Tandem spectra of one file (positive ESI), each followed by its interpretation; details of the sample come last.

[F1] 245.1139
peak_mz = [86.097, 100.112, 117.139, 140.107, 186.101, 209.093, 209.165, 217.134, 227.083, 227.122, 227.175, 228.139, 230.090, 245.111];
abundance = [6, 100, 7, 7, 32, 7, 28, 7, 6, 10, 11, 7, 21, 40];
annotation = ["C5H12N+ (loss of C5H5NO5)", "C6H14N+ (loss of C4H3NO5)", "", "C8H14NO+ (loss of C2H3NO4)", "", "C10H13N2O3+ (loss of 2 H2O)", "", "", "", "", "", "", "C9H14N2O5+•", "C10H17N2O5+ precursor"]
Identity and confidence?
Tentatively palythine, COC1C(=N)CC(O)(CO)CC1=NCC(=O)O (C10H16N2O5, [M+H]+). Class: Carboxylic acids and derivatives. Observed at 40 s.
Structure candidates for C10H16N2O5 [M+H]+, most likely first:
  palythine, COC1C(=N)CC(O)(CO)CC1=NCC(=O)O 0.65
  something else 0.35

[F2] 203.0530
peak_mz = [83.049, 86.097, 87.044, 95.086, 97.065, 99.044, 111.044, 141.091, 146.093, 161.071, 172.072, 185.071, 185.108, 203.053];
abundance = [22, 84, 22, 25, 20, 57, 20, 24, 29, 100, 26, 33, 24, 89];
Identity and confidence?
Fragments with one fitting formula: 87.044 C4H7O2+. Formula: undetermined. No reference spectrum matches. Observed at 41 s.

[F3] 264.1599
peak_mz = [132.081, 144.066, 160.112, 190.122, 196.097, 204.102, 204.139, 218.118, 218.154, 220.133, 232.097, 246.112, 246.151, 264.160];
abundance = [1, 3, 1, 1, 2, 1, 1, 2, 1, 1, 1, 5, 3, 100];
annotation = ["C9H10N+ (loss of C6H12O3)", "C6H10NO3+ (loss of C9H12)", "C11H14N+ (loss of C4H8O3)", "C12H16NO+ (loss of C3H6O2)", "C10H14NO3+ (loss of C5H8)", "C12H14NO2+ (loss of C3H8O)", "C13H18NO+ (loss of C2H4O2)", "C13H16NO2+ (loss of C2H6O)", "C14H20NO+ (loss of CH2O2)", "C13H18NO2+ (loss of C2H4O)", "", "", "", "C15H22NO3+ precursor"]
Best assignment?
Composition C15H22NO3+; not identified further. Observed at 41 s.

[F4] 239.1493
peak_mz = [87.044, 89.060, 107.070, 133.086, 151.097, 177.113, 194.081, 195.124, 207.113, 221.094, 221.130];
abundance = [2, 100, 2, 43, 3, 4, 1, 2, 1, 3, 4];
annotation = ["", "C4H9O2+ (loss of C6H14O4)", "", "C6H13O3+ (loss of C4H10O3)", "", "", "", "", "", "", ""]
Best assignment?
Likely pentaethylene glycol, OCCOCCOCCOCCOCCO (C10H22O6, [M+H]+). Class: Organooxygen compounds. Observed at 44 s.
Structure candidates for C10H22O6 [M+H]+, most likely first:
  pentaethylene glycol, OCCOCCOCCOCCOCCO 0.85
  something else 0.15

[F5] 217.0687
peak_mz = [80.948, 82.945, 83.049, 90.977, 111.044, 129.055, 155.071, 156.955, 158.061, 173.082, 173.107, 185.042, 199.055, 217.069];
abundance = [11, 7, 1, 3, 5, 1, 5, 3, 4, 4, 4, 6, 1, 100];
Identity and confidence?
Best ion formula, uncertain: C7H14NaO6+. A better scan would help confirm this. Observed at 45 s.

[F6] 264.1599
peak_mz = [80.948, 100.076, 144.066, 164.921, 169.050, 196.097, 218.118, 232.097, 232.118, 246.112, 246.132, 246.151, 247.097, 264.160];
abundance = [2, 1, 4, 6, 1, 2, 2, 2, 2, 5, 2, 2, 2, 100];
annotation = ["", "C5H10NO+ (loss of C10H12O2)", "C6H10NO3+ (loss of C9H12)", "", "", "C10H14NO3+ (loss of C5H8)", "C13H16NO2+ (loss of C2H6O)", "", "", "", "", "", "", "C15H22NO3+ precursor"]
Which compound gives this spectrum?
Best ion formula, uncertain: C15H22NO3+. Observed at 47 s.

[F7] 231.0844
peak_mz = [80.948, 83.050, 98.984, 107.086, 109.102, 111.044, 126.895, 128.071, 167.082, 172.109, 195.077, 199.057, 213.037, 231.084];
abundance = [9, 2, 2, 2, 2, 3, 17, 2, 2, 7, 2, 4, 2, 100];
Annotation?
Best ion formula, uncertain: C8H16NaO6+. A better scan would help confirm this. Observed at 47 s.

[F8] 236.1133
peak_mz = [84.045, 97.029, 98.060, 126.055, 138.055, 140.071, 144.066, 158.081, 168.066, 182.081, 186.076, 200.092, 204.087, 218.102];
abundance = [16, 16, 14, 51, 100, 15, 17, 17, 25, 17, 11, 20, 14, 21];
annotation = ["C4H6NO+ (loss of C5H12O5)", "C5H5O2+ (loss of C4H13NO4)", "C5H8NO+ (loss of C4H10O5)", "C6H8NO2+ (loss of C3H10O4)", "C7H8NO2+ (loss of C2H10O4)", "C7H10NO2+ (loss of C2H8O4)", "C6H10NO3+ (loss of C3H8O3)", "C7H12NO3+ (loss of C2H6O3)", "C8H10NO3+ (loss of CH8O3)", "C9H12NO3+ (loss of 3 H2O)", "C8H12NO4+ (loss of CH6O2)", "C9H14NO4+ (loss of 2 H2O)", "C8H14NO5+ (loss of CH4O)", "C9H16NO5+ (loss of H2O)"]
Best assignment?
Likely Methyl 2-acetamido-2-deoxy-glucopyranoside, COC1OC(CO)C(O)C(O)C1NC(C)=O or a close isomer (C9H17NO6, [M+H]+). Class: Organooxygen compounds. Observed at 51 s.

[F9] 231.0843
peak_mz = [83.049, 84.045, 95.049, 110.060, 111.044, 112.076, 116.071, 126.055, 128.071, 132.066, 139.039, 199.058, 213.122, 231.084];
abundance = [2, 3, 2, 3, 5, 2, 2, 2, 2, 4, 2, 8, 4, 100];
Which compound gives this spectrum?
Neutral losses: CH4O to 199.058. Fragments with one fitting formula: 128.071 C6H10NO2+, 112.076 C6H10NO+, 110.060 C6H8NO+, 95.049 C6H7O+, 84.045 C4H6NO+. Commonly read as 84.045 (glutamate or glutamine fragment), though other structures fit. Formula: undetermined. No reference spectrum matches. Observed at 54 s.

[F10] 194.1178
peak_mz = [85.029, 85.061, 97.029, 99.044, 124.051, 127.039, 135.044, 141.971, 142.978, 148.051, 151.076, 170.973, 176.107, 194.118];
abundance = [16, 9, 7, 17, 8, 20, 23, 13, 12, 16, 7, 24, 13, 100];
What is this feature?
Neutral losses: H2O to 176.107, C3H9N to 135.044. Fragments with one fitting formula: 124.051 C5H6N3O+, 99.044 C5H7O2+, 97.029 C5H5O2+, 85.029 C4H5O2+. Formula: undetermined. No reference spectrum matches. Observed at 59 s.

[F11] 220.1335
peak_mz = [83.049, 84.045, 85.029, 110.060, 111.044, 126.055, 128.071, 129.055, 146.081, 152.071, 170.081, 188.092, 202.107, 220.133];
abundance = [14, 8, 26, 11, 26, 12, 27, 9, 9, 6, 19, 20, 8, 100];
annotation = ["C5H7O+ (loss of C8H11NO)", "C4H6NO+ (loss of C9H12O)", "C4H5O2+ (loss of C9H13N)", "C6H8NO+ (loss of C7H10O)", "C6H7O2+ (loss of C7H11N)", "C6H8NO2+ (loss of C7H10)", "C6H10NO2+ (loss of C7H8)", "", "", "C8H10NO2+ (loss of C5H8)", "", "", "", "C13H18NO2+ precursor"]
Best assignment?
C13H18NO2+; most likely C13H17NO2 as [M+H]+. No structure assigned. Observed at 62 s.

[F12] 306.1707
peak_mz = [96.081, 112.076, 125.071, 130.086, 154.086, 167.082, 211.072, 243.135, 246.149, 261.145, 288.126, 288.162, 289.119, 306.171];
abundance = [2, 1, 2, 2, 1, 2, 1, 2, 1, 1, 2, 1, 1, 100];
annotation = ["C6H10N+", "C6H10NO+ (loss of C11H14O3)", "", "C6H12NO2+ (loss of C11H12O2)", "C8H12NO2+ (loss of C9H12O2)", "", "", "", "C15H20NO2+ (loss of C2H4O2)", "", "", "", "", "C17H24NO4+ precursor"]
What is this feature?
Best ion formula, uncertain: C17H24NO4+. A better scan would help confirm this. Observed at 63 s.

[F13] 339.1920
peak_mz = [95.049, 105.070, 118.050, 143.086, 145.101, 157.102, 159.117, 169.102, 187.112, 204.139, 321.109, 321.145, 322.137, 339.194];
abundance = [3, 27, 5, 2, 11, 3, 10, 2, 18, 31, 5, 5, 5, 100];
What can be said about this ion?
Candidate ion formulas, none certain: C17H27N2O5+ (score 0.87, explains 77%). The first would be C17H26N2O5 as [M+H]+. If C17H27N2O5+: peaks explained: 204.139 C13H18NO+, 187.112 C13H15O+, 169.102 C13H13+, 159.117 C12H15+, 157.102 C12H13+, 145.101 C11H13+, 143.086 C11H11+, 118.050 C4H8NO3+, 105.070 C8H9+, 95.049 C6H7O+. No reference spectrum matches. Observed at 66 s.

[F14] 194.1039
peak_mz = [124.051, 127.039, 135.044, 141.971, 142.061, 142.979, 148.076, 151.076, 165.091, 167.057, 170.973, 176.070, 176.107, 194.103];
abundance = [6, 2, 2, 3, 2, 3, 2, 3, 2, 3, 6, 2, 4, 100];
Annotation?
C8H12N5O+; most likely C8H11N5O as [M+H]+. No structure assigned. Observed at 66 s.

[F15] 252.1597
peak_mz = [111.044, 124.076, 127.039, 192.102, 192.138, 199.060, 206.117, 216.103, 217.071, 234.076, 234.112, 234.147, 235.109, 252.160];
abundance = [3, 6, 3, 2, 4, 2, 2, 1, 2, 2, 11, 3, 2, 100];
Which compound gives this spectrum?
Best ion formula, uncertain: C14H22NO3+. Observed at 68 s.

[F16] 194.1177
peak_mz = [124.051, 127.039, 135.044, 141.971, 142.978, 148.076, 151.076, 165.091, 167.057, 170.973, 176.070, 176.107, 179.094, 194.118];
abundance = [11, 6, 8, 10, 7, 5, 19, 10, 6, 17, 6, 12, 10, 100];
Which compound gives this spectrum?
Composition C11H16NO2+; not identified further. A better scan would help confirm this. Observed at 68 s.

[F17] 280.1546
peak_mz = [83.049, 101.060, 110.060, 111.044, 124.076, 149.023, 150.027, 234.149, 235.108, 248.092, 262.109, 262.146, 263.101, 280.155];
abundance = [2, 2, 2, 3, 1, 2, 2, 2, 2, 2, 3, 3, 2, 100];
annotation = ["C5H7O+ (loss of C10H15NO3)", "C5H9O2+ (loss of C10H13NO2)", "C6H8NO+ (loss of C9H14O3)", "C6H7O2+ (loss of C9H15NO2)", "C7H10NO+ (loss of C8H12O3)", "C8H5O3+ (loss of C7H17NO)", "", "C14H20NO2+ (loss of CH2O2)", "", "", "", "", "", "C15H22NO4+ precursor"]
What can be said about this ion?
Best ion formula, uncertain: C15H22NO4+. Observed at 69 s.

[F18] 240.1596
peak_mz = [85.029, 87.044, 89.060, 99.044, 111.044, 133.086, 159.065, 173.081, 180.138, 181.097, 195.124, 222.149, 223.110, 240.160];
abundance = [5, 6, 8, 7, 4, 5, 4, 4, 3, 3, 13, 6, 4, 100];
annotation = ["C4H5O2+ (loss of C9H17NO)", "C4H7O2+ (loss of C9H15NO)", "", "C5H7O2+ (loss of C8H15NO)", "C6H7O2+ (loss of C7H15NO)", "", "", "", "C11H18NO+ (loss of C2H4O2)", "", "", "C13H20NO2+ (loss of H2O)", "", "C13H22NO3+ precursor"]
Annotation?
Best ion formula, uncertain: C13H22NO3+. Observed at 70 s.

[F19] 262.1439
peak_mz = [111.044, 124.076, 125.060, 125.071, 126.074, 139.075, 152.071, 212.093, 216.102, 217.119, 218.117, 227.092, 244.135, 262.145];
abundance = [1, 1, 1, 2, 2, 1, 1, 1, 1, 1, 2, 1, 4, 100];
annotation = ["C6H7O2+ (loss of C9H13NO)", "C7H10NO+ (loss of C8H10O2)", "C7H9O2+ (loss of C8H11NO)", "", "", "C8H11O2+ (loss of C7H9NO)", "C8H10NO2+ (loss of C7H10O)", "", "C13H14NO2+ (loss of C2H6O)", "", "C13H16NO2+ (loss of C2H4O)", "", "", "C15H20NO3+ precursor"]
What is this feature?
Composition C15H20NO3+; not identified further. Observed at 72 s.

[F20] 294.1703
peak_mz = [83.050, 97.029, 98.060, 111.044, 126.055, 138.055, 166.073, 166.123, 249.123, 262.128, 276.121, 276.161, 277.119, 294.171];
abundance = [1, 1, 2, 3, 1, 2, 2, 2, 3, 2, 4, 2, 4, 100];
annotation = ["C5H7O+", "C5H5O2+ (loss of C11H19NO2)", "C5H8NO+ (loss of C11H16O3)", "C6H7O2+ (loss of C10H17NO2)", "C6H8NO2+ (loss of C10H16O2)", "C7H8NO2+ (loss of C9H16O2)", "", "C10H16NO+ (loss of C6H8O3)", "", "", "", "", "", "C16H24NO4+ precursor"]
Which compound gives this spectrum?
Best ion formula, uncertain: C16H24NO4+. Observed at 72 s.

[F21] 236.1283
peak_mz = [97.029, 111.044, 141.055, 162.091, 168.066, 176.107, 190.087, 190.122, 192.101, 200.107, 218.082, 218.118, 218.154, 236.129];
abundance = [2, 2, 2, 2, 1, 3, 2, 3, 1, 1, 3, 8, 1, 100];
annotation = ["C5H5O2+ (loss of C8H13NO)", "C6H7O2+ (loss of C7H11NO)", "C7H9O3+ (loss of C6H9N)", "C10H12NO+ (loss of C3H6O2)", "C8H10NO3+ (loss of C5H8)", "C11H14NO+ (loss of C2H4O2)", "C11H12NO2+ (loss of C2H6O)", "C12H16NO+ (loss of CH2O2)", "C11H14NO2+ (loss of C2H4O)", "C13H14NO+ (loss of 2 H2O)", "", "C13H16NO2+ (loss of H2O)", "", "C13H18NO3+ precursor"]
What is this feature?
C13H18NO3+; most likely C13H17NO3 as [M+H]+. No structure assigned. Observed at 74 s.

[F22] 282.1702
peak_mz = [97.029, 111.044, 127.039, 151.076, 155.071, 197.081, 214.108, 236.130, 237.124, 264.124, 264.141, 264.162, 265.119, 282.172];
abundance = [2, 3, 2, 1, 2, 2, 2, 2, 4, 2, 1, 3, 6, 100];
annotation = ["C5H5O2+ (loss of C10H19NO2)", "C6H7O2+ (loss of C9H17NO2)", "C6H7O3+ (loss of C9H17NO)", "C9H11O2+ (loss of C6H13NO2)", "C8H11O3+ (loss of C7H13NO)", "C10H13O4+ (loss of C5H11N)", "C10H16NO4+ (loss of C5H8)", "", "", "", "", "", "", "C15H24NO4+ precursor"]
What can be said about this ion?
Composition C15H24NO4+; not identified further. Observed at 77 s.

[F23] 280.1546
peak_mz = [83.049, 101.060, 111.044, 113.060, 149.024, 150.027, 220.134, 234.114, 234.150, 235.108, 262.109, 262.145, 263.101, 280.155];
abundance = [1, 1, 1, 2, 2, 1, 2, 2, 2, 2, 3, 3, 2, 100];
annotation = ["C5H7O+ (loss of C10H15NO3)", "C5H9O2+ (loss of C10H13NO2)", "C6H7O2+ (loss of C9H15NO2)", "C6H9O2+ (loss of C9H13NO2)", "C8H5O3+ (loss of C7H17NO)", "", "C13H18NO2+ (loss of C2H4O2)", "", "", "", "", "", "", "C15H22NO4+ precursor"]
Best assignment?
Best ion formula, uncertain: C15H22NO4+. Observed at 78 s.

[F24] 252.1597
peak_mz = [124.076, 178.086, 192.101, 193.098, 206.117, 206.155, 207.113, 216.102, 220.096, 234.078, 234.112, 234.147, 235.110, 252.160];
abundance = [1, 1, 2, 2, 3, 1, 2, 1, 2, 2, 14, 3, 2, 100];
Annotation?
Best ion formula, uncertain: C14H22NO3+. Observed at 81 s.

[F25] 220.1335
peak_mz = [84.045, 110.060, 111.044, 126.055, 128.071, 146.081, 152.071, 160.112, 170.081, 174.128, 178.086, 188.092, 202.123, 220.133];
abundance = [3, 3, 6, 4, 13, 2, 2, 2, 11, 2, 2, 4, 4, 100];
annotation = ["C4H6NO+ (loss of C9H12O)", "C6H8NO+ (loss of C7H10O)", "C6H7O2+ (loss of C7H11N)", "C6H8NO2+ (loss of C7H10)", "C6H10NO2+ (loss of C7H8)", "", "C8H10NO2+ (loss of C5H8)", "C11H14N+ (loss of C2H4O2)", "", "C12H16N+ (loss of CH2O2)", "C10H12NO2+ (loss of C3H6)", "", "C13H16NO+ (loss of H2O)", "C13H18NO2+ precursor"]
What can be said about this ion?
C13H18NO2+; most likely C13H17NO2 as [M+H]+. No structure assigned. Observed at 82 s.

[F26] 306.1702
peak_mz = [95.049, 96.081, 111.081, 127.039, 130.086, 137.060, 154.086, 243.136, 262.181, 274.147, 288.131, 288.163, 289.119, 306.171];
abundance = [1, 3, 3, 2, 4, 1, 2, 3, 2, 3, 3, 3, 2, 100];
annotation = ["C6H7O+", "C6H10N+", "C7H11O+ (loss of C10H13NO3)", "C6H7O3+ (loss of C11H17NO)", "C6H12NO2+ (loss of C11H12O2)", "C8H9O2+ (loss of C9H15NO2)", "C8H12NO2+ (loss of C9H12O2)", "", "C16H24NO2+ (loss of CO2)", "", "", "", "", "C17H24NO4+ precursor"]
Identity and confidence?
C17H24NO4+; most likely C17H23NO4 as [M+H]+. No structure assigned. Observed at 83 s.

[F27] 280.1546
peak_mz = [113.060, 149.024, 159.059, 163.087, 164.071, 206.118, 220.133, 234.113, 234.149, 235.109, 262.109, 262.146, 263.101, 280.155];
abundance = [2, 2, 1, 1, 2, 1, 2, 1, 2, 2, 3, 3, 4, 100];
annotation = ["C6H9O2+ (loss of C9H13NO2)", "C8H5O3+ (loss of C7H17NO)", "", "", "C9H10NO2+ (loss of C6H12O2)", "C12H16NO2+ (loss of C3H6O2)", "C13H18NO2+ (loss of C2H4O2)", "C13H16NO3+ (loss of C2H6O)", "C14H20NO2+ (loss of CH2O2)", "", "", "", "", "C15H22NO4+ precursor"]
Which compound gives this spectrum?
Best ion formula, uncertain: C15H22NO4+. Observed at 83 s.

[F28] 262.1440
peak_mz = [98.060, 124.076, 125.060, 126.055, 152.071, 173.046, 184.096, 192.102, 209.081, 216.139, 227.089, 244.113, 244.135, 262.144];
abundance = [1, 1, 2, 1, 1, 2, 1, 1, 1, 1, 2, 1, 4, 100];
annotation = ["C5H8NO+ (loss of C10H12O2)", "C7H10NO+ (loss of C8H10O2)", "C7H9O2+ (loss of C8H11NO)", "C6H8NO2+ (loss of C9H12O)", "C8H10NO2+ (loss of C7H10O)", "", "C9H14NO3+ (loss of C6H6)", "C11H14NO2+ (loss of C4H6O)", "", "C14H18NO+ (loss of CH2O2)", "", "", "", "C15H20NO3+ precursor"]
What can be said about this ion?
Best ion formula, uncertain: C15H20NO3+. Observed at 85 s.

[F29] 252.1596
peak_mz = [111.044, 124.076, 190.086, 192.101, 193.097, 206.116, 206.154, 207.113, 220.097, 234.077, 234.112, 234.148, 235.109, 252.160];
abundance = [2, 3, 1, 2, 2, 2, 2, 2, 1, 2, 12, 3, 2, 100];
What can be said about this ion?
Best ion formula, uncertain: C14H22NO3+. Observed at 87 s.

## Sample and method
Source given for the study: Ocean Environmental Samples
Instrument: Q Exactive
Method: Q Exactive
Study: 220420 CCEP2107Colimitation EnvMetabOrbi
Keywords: Ocean
